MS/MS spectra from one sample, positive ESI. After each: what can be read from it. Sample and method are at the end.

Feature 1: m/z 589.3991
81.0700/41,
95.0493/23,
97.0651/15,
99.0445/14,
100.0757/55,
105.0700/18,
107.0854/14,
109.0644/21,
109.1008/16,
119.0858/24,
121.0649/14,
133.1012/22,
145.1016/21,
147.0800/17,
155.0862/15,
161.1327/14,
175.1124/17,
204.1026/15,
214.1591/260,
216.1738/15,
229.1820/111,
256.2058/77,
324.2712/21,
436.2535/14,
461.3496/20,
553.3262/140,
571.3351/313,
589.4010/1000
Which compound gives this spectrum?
By mass alone: 119.0858 C9H11+, 109.1008 C8H13+, 109.0644 C7H9O+, 105.0700 C8H9+, 100.0757 C5H10NO+, 95.0493 C6H7O+, 81.0700 C6H9+. Formula: undetermined. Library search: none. Eluted at 9.3 min.

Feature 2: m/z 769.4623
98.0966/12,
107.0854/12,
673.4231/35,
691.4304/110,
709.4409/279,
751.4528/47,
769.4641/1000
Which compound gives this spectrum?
Formula: undetermined. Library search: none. Eluted at 9.3 min.

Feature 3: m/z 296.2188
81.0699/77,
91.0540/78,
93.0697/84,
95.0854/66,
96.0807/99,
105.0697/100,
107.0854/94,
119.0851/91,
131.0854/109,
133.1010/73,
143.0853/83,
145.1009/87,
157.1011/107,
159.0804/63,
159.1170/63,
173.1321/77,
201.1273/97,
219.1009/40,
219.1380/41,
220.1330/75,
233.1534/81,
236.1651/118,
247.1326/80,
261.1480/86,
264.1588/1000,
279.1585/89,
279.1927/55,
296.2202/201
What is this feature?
By mass alone: 96.0807 C6H10N+, 95.0854 C7H11+, 93.0697 C7H9+, 91.0540 C7H7+, 81.0699 C6H9+. Formula: undetermined. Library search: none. Eluted at 9.3 min.

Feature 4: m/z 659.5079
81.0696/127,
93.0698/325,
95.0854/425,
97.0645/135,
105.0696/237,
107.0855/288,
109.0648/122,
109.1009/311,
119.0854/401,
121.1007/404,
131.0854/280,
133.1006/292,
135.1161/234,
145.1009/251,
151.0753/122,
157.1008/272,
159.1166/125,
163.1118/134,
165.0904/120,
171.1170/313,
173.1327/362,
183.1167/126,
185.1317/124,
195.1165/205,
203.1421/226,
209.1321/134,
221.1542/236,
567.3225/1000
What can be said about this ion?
By mass alone: 173.1327 C13H17+, 171.1170 C13H15+, 163.1118 C11H15O+, 159.1166 C12H15+, 157.1008 C12H13+, 135.1161 C10H15+, 131.0854 C10H11+, 121.1007 C9H13+, 119.0854 C9H11+, 109.1009 C8H13+, 109.0648 C7H9O+, 107.0855 C8H11+, 105.0696 C8H9+, 97.0645 C6H9O+, 95.0854 C7H11+, 93.0698 C7H9+, 81.0696 C6H9+. Formula: undetermined. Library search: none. Eluted at 9.4 min.

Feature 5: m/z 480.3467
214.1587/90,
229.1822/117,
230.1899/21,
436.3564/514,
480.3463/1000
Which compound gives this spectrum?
Formula: undetermined. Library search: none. Eluted at 9.4 min.

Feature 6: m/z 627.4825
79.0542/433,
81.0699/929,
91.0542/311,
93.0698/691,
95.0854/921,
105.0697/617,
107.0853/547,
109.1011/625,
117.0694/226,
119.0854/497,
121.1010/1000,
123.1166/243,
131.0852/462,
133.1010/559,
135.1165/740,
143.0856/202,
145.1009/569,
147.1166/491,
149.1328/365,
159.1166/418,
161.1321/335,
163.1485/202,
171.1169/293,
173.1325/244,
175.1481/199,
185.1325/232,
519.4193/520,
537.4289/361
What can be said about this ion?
By mass alone: 173.1325 C13H17+, 171.1169 C13H15+, 163.1485 C12H19+, 161.1321 C12H17+, 159.1166 C12H15+, 149.1328 C11H17+, 147.1166 C11H15+, 143.0856 C11H11+, 135.1165 C10H15+, 131.0852 C10H11+, 123.1166 C9H15+, 121.1010 C9H13+, 119.0854 C9H11+, 117.0694 C9H9+, 109.1011 C8H13+, 107.0853 C8H11+, 105.0697 C8H9+, 95.0854 C7H11+, 93.0698 C7H9+, 91.0542 C7H7+, 81.0699 C6H9+, 79.0542 C6H7+. Formula: undetermined. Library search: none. Eluted at 9.4 min.

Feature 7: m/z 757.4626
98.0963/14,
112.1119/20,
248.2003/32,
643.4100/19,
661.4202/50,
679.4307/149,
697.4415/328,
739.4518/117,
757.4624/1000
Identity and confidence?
By mass alone: 112.1119 C7H14N+. Formula: undetermined. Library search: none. Eluted at 9.4 min.

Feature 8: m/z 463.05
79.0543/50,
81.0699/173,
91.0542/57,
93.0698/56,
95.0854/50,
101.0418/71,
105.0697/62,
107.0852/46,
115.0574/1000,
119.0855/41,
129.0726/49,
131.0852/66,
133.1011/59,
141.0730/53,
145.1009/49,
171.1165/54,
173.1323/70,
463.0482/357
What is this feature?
By mass alone: 173.1323 C13H17+, 171.1165 C13H15+, 131.0852 C10H11+, 105.0697 C8H9+, 95.0854 C7H11+, 93.0698 C7H9+, 91.0542 C7H7+, 81.0699 C6H9+. Formula: undetermined. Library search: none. Eluted at 9.5 min.

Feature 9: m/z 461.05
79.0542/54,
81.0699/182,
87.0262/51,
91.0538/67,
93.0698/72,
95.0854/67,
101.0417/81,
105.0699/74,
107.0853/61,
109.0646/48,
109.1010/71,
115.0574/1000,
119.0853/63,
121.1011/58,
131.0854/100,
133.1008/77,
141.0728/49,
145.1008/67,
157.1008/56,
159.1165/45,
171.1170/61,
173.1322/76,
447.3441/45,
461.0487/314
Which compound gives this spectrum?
By mass alone: 173.1322 C13H17+, 171.1170 C13H15+, 157.1008 C12H13+, 131.0854 C10H11+, 121.1011 C9H13+, 119.0853 C9H11+, 109.1010 C8H13+, 107.0853 C8H11+, 105.0699 C8H9+, 95.0854 C7H11+, 93.0698 C7H9+, 91.0538 C7H7+, 81.0699 C6H9+, 79.0542 C6H7+. Formula: undetermined. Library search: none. Eluted at 9.5 min.

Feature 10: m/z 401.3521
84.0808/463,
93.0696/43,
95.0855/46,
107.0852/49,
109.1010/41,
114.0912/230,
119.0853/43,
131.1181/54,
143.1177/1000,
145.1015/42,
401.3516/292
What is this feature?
By mass alone: 143.1177 C7H15N2O+, 131.1181 C6H15N2O+, 114.0912 C6H12NO+, 84.0808 C5H10N+. Formula: undetermined. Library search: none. Eluted at 9.5 min.

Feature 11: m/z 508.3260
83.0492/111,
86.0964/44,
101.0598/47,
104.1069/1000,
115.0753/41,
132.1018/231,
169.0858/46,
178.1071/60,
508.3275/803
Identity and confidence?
By mass alone: 132.1018 C6H14NO2+, 104.1069 C5H14NO+, 83.0492 C5H7O+. Formula: undetermined. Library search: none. Eluted at 9.5 min.

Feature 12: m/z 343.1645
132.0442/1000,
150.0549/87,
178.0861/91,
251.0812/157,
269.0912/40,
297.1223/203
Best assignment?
Formula: undetermined. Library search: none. Eluted at 9.5 min.

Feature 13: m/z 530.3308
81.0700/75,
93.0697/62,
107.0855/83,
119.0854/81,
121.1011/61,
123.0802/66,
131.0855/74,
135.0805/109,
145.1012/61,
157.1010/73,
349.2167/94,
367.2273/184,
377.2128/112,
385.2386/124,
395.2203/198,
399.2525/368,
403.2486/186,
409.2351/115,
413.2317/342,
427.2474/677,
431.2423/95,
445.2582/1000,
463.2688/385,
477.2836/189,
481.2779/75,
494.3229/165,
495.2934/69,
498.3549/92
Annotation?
By mass alone: 157.1010 C12H13+, 135.0805 C9H11O+, 131.0855 C10H11+, 123.0802 C8H11O+, 121.1011 C9H13+, 119.0854 C9H11+, 107.0855 C8H11+, 93.0697 C7H9+, 81.0700 C6H9+. Formula: undetermined. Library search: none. Eluted at 9.5 min.

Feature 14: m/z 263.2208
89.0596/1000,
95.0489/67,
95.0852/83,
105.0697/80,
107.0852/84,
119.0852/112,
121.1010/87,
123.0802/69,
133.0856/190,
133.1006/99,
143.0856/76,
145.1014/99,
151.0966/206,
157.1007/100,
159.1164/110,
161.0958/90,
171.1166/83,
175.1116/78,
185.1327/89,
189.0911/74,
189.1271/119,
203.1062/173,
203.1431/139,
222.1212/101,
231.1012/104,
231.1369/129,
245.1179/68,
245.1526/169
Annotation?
By mass alone: 89.0596 C4H9O2+. Formula: undetermined. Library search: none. Eluted at 9.5 min.

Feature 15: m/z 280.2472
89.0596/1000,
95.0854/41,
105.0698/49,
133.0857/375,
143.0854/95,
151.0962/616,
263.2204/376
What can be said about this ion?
Formula: undetermined. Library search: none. Eluted at 9.5 min.
